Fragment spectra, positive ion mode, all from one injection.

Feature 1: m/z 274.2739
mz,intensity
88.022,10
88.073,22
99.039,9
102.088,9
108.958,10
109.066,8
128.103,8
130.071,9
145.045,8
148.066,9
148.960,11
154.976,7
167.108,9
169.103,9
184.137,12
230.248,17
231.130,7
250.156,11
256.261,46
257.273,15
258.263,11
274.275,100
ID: The ion is C16H36NO2+. Eluted at 5.6 min.

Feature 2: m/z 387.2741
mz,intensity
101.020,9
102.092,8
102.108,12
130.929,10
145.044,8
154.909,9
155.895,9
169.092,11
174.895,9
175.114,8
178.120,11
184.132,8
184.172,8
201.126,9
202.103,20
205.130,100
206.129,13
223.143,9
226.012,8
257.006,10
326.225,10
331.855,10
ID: The ion is C20H36N4NaO2+. A better scan would help confirm this. Confidence 0.95. Eluted at 4.0 min.
Peaks:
  102.092: C5H12NO+
  178.120: C9H17NNaO+
  205.130: C10H18N2NaO+
  206.129: C11H16N3O+

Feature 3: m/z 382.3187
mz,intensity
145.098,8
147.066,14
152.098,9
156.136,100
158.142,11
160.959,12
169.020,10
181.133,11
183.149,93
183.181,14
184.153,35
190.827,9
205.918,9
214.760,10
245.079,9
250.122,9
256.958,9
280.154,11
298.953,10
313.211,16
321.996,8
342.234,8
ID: Ion formula probably C20H40N5O2+. This ion alone may not settle the call. Confidence 0.64. Eluted at 4.1 min.
Peaks:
  145.098: C6H13N2O2+
  147.066: C7H7N4+
  181.133: C10H17N2O+
  183.149: C10H19N2O+

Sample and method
Study organism: Homo sapiens
Instrument: maXis
Preparation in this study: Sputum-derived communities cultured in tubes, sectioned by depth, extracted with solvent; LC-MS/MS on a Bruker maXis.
Run details: material: sputum culture section; treatment: tobramycin
Title: 3D WinCF Tubes
MassIVE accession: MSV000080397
